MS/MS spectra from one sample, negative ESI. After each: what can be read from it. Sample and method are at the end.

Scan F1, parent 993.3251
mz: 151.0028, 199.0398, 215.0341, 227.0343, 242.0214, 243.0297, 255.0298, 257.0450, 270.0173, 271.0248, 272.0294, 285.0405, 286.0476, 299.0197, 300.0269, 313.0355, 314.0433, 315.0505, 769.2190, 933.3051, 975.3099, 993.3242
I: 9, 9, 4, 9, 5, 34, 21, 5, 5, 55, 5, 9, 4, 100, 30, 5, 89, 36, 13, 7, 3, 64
label: -, C12H7O3-, -, C13H7O4-, -, C13H7O5-, -, C14H9O5-, -, -, -, C15H9O6-, -, -, C15H8O7-•, C16H9O7-, C16H10O7-•, C16H11O7-, C34H41O20-, C44H53O22- (C2H4O2 lost), -, C46H57O24- (precursor)
Assignment: Ion formula probably C46H57O24-. Energy setting: 27.5.

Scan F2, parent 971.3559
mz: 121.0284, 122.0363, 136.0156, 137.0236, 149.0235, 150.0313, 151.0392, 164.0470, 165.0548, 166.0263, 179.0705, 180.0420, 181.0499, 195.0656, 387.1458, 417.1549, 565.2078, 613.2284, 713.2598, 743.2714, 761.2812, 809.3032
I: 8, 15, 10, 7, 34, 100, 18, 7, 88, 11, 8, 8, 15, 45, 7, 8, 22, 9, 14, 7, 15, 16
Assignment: Mass differences fit C6H10O5 to 809.3032. Small ions: 166.0263 C6H4N3O3-, 150.0313 C6H4N3O2-, 122.0363 C5H4N3O-. Energy setting: 27.5.

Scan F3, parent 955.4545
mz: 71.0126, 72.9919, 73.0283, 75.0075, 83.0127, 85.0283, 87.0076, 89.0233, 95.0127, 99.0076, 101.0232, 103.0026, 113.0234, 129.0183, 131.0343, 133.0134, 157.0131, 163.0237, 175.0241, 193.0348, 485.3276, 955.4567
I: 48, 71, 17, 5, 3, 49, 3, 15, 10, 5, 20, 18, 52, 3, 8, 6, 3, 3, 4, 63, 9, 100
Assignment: Likely formula C47H72O20 ([M-H]-, ion C47H71O20-). Energy setting: 27.5.

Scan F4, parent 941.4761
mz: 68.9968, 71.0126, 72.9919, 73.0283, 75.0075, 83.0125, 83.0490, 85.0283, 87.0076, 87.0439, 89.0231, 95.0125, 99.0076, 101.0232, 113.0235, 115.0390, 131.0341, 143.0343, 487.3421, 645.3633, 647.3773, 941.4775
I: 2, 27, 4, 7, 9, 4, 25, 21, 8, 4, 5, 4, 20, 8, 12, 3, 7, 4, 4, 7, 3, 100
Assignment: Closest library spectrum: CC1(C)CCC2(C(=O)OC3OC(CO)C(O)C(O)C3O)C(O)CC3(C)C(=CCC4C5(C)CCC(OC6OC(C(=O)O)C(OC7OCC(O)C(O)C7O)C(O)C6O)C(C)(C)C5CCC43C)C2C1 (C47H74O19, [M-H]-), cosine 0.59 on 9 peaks; too weak to name it. Energy setting: 27.5.

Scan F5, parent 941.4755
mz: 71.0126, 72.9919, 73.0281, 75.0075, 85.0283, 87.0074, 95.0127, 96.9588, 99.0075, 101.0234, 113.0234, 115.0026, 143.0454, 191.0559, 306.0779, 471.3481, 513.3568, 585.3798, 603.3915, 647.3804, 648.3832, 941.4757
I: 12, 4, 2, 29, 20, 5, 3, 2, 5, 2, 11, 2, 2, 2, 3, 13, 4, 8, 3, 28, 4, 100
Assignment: Likely formula C47H74O19 ([M-H]-, ion C47H73O19-). Energy setting: 27.5.

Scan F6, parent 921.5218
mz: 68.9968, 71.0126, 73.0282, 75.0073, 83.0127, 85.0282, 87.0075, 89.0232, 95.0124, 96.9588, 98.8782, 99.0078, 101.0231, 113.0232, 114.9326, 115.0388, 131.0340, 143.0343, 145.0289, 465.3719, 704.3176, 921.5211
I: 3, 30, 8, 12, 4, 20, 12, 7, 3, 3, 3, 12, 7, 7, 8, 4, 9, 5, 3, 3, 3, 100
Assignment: Ion formula probably C49H77O16-. Energy setting: 27.5.

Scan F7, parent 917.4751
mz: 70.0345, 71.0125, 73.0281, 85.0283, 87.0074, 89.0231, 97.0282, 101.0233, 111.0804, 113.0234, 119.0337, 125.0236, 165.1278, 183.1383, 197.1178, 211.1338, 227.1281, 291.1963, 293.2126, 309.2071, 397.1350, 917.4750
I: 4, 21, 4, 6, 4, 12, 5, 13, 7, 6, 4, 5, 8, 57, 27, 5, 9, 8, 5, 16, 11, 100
label: -, -, -, -, -, -, -, -, -, -, -, C6H5O3-, C11H17O-, C11H19O2-, C11H17O3-, C12H19O3-, C12H19O4-, C18H27O3-, C18H29O3-, C18H29O4-, C15H25O12-, C45H73O19- (precursor)
Assignment: Ion formula probably C45H73O19-. Energy setting: 27.5.

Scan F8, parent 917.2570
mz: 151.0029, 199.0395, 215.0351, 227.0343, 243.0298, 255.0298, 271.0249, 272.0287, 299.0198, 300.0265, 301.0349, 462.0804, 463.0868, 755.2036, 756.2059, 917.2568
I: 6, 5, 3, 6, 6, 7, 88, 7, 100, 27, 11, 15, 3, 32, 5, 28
label: -, C12H7O3-, -, C13H7O4-, C13H7O5-, -, -, -, -, -, C15H9O7-, C21H18O12-•, -, C33H39O20-, -, C39H49O25- (precursor)
Assignment: Likely formula C39H50O25 ([M-H]-, ion C39H49O25-). Class: Flavonoids. Energy setting: 27.5.
Structure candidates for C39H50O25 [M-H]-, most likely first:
CC1OC(OCC2OC(Oc3c(-c4ccc(O)c(O)c4)oc4cc(OC5OC(CO)C(O)C(O)C5O)cc(O)c4c3=O)C(OC3OC(C)C(O)C(O)C3O)C(O)C2O)C(O)C(O)C1O, p=0.19
something else, p=0.81

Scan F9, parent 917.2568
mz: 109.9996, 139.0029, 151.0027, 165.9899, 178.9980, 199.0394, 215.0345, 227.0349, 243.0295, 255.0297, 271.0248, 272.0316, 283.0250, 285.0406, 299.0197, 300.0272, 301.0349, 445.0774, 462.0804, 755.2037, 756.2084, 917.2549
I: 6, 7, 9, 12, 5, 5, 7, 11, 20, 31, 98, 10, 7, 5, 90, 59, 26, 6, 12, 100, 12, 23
label: -, -, -, -, -, C12H7O3-, C12H7O4-, C13H7O4-, C13H7O5-, -, -, -, -, C15H9O6-, -, C15H8O7-•, C15H9O7-, C21H17O11-, C21H18O12-•, C33H39O20-, -, C39H49O25- (precursor)
Assignment: Likely formula C39H50O25 ([M-H]-, ion C39H49O25-). Class: Flavonoids. Energy setting: 27.5.
Structure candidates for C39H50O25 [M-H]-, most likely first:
CC1OC(OCC2OC(Oc3c(-c4ccc(O)c(O)c4)oc4cc(OC5OC(CO)C(O)C(O)C5O)cc(O)c4c3=O)C(OC3OC(C)C(O)C(O)C3O)C(O)C2O)C(O)C(O)C1O, p=0.19
something else, p=0.81

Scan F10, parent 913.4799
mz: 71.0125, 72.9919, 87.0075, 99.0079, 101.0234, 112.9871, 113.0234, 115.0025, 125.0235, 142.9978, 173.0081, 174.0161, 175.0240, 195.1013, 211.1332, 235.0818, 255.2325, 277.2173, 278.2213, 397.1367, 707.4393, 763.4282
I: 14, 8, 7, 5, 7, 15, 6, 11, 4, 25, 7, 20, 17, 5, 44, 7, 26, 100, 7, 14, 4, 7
label: -, -, -, C4H3O3-, -, C4HO4-, -, -, -, C5H3O5-, -, C6H6O6-•, C6H7O6-, -, C12H19O3-, C9H15O7-, C16H31O2-, C18H29O2-, -, C15H25O12-, C39H63O11-, C41H63O13-
Assignment: Ion formula probably C46H73O18-. Energy setting: 27.5.

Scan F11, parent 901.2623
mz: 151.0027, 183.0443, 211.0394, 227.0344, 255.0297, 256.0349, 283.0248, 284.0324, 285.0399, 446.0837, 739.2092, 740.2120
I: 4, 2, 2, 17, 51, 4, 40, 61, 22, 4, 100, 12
label: -, -, -, C13H7O4-, -, -, -, C15H8O6-•, C15H9O6-, -, C33H39O19-, -
Assignment: Likely formula C39H50O24 ([M-H]-, ion C39H49O24-). Class: Flavonoids. Energy setting: 27.5.
Structure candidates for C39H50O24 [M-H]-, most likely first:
CC1OC(OCC2OC(Oc3c(-c4ccc(O)cc4)oc4cc(OC5OC(CO)C(O)C(O)C5O)cc(O)c4c3=O)C(OC3OC(C)C(O)C(O)C3O)C(O)C2O)C(O)C(O)C1O, p=0.19
something else, p=0.81

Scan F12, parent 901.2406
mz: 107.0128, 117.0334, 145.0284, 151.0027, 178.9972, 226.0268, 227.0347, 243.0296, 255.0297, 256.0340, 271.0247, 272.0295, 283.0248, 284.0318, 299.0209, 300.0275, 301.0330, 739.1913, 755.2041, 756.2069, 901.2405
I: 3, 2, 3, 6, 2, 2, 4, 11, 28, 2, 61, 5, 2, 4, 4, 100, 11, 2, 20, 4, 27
label: -, -, -, -, -, -, C13H7O4-, C13H7O5-, -, -, -, -, -, -, -, C15H8O7-•, -, -, C33H39O20-, -, C42H45O22- (precursor)
Assignment: Likely formula C42H46O22 ([M-H]-, ion C42H45O22-). Class: Flavonoids. Energy setting: 27.5.
Structure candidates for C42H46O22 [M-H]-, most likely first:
Sarmenoside II, CC1OC(Oc2cc(O)c3c(=O)c(OC4OC(C)C(O)C(O)C4OC4OC(COC(=O)C=Cc5ccc(O)cc5)C(O)C(O)C4O)c(-c4ccc(O)c(O)c4)oc3c2)C(O)C(O)C1O, p=0.03
CC1OC(Oc2cc(O)c3c(=O)c(OC4OC(COC(=O)C=Cc5ccc(O)cc5)C(O)C(O)C4OC4OC(C)C(O)C(O)C4O)c(-c4ccc(O)c(O)c4)oc3c2)C(O)C(O)C1O, p=0.03
CC1OC(OCC2OC(Oc3c(-c4ccc(O)c(O)c4)oc4cc(O)cc(O)c4c3=O)C(OC3OC(C)C(OC(=O)C=Cc4ccc(O)cc4)C(O)C3O)C(O)C2O)C(O)C(O)C1O (in silico), p=0.03
CC1OC(OCC2OC(Oc3c(-c4ccc(O)c(O)c4)oc4cc(O)cc(O)c4c3=O)C(OC(=O)C=Cc3ccc(O)cc3)C(OC3OC(C)C(O)C(O)C3O)C2O)C(O)C(O)C1O (in silico), p=0.03
something else, p=0.88

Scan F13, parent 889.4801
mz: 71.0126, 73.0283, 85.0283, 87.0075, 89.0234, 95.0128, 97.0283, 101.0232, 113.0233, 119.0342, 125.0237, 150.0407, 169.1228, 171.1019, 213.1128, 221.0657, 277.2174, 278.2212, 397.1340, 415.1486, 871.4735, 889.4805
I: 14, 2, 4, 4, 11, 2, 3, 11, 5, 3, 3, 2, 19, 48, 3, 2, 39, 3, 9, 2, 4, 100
label: -, -, -, -, -, -, -, -, -, C4H7O4-, C6H5O3-, -, C10H17O2-, C9H15O3-, C11H17O4-, -, C18H29O2-, -, C15H25O12-, C33H19-, -, C44H73O18- (precursor)
Assignment: Ion formula probably C44H73O18-. Energy setting: 27.5.

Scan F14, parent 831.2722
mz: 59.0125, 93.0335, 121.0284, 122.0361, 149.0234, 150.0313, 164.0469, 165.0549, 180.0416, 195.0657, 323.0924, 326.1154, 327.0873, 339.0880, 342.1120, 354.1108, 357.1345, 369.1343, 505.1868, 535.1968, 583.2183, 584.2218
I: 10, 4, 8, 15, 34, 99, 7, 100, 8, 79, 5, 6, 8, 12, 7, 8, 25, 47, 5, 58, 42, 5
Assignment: Small ions: 150.0313 C6H4N3O2-, 122.0361 C5H4N3O-. Energy setting: 27.5.

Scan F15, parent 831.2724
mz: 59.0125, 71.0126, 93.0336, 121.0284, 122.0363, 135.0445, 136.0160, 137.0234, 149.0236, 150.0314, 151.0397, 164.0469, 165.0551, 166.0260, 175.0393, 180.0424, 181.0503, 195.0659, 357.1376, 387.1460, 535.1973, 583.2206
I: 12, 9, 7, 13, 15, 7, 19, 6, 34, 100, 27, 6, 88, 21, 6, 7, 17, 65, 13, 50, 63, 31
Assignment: Small ions: 166.0260 C6H4N3O3-, 150.0314 C6H4N3O2-, 122.0363 C5H4N3O-. Energy setting: 27.5.

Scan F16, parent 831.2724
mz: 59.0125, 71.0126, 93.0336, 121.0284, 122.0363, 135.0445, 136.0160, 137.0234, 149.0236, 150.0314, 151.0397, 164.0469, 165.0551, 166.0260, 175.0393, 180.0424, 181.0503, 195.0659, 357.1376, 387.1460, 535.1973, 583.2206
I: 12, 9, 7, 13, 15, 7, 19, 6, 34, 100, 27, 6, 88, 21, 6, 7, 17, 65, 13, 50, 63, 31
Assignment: Small ions: 166.0260 C6H4N3O3-, 150.0314 C6H4N3O2-, 122.0363 C5H4N3O-. Energy setting: 27.5.

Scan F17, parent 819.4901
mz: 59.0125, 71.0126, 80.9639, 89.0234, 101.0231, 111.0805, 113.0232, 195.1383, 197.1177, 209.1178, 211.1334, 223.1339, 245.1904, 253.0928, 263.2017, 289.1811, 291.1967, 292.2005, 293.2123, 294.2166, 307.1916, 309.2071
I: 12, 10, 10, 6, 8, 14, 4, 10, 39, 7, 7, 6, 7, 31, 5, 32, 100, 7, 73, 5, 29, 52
label: -, -, -, -, -, -, -, C12H19O2-, C11H17O3-, C12H17O3-, C12H19O3-, C13H19O3-, C17H25O-, C9H17O8-, C17H27O2-, C18H25O3-, C18H27O3-, -, C18H29O3-, -, C18H27O4-, C18H29O4-
Assignment: Ion formula probably C45H71O13-. Energy setting: 27.5.

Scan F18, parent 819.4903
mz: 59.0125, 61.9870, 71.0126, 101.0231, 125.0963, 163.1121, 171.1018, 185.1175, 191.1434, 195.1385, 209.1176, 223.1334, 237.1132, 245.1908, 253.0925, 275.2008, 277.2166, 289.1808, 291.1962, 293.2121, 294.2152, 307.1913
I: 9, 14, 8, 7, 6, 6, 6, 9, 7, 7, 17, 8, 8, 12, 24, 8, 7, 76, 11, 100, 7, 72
label: -, -, -, -, C8H13O-, C11H15O-, C9H15O3-, C10H17O3-, C13H19O-, C12H19O2-, C12H17O3-, C13H19O3-, C13H17O4-, C17H25O-, C9H17O8-, C18H27O2-, C18H29O2-, C18H25O3-, C18H27O3-, C18H29O3-, -, C18H27O4-
Assignment: Ion formula probably C45H71O13-. Energy setting: 27.5.

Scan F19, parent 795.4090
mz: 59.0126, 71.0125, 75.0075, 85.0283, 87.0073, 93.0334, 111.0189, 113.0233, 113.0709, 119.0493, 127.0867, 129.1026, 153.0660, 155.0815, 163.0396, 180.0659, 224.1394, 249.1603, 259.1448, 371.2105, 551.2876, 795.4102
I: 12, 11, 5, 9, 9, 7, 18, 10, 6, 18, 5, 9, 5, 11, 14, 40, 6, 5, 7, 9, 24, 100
label: -, -, -, -, -, C4H3N3-•, -, C3H3N3O2-•, -, C6H5N3-•, -, C6H13N2O-, C5H7N5O-•, C5H9N5O-•, C9H7O3-, C9H10NO3-, C9H16N6O-•, C14H21N2O2-, C15H19N2O2-, -, C30H39N4O6-, C44H55N6O8- (precursor)
Assignment: Likely formula C44H56N6O8 ([M-H]-, ion C44H55N6O8-). Energy setting: 27.5.

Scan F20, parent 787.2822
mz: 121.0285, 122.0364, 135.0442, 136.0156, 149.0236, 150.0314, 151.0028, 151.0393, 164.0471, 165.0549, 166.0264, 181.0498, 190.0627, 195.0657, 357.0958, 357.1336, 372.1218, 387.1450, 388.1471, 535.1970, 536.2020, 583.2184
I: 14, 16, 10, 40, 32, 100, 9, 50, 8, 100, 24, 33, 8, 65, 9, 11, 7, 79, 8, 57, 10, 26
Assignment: Small ions: 150.0314 C6H4N3O2-, 122.0364 C5H4N3O-. Energy setting: 27.5.

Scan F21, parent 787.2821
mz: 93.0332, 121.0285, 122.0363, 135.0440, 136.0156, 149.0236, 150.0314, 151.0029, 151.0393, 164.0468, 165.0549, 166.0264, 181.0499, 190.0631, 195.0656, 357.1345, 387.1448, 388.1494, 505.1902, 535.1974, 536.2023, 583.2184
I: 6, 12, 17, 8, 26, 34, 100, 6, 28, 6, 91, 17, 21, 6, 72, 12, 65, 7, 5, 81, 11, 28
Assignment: Small ions: 150.0314 C6H4N3O2-, 122.0363 C5H4N3O-. Energy setting: 27.5.

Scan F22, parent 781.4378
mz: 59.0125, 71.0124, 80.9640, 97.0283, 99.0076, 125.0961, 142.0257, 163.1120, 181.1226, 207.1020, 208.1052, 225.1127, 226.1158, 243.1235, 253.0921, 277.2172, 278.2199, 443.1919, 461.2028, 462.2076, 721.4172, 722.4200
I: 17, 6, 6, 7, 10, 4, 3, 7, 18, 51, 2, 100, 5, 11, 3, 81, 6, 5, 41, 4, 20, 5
label: -, -, -, -, -, -, -, C11H15O-, C11H17O2-, C12H15O3-, -, C12H17O4-, -, C12H19O5-, -, C18H29O2-, -, C21H31O10-, C21H33O11-, -, C39H61O12- (C2H4O2 lost), -
Assignment: Ion formula probably C41H65O14-. Energy setting: 27.5.

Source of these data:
Study organism: Sesbania cannabina
Instrument: Q Exactive
Project: Reference metabolome of Sesbania cannabina, several tissues, redundant spectra removed
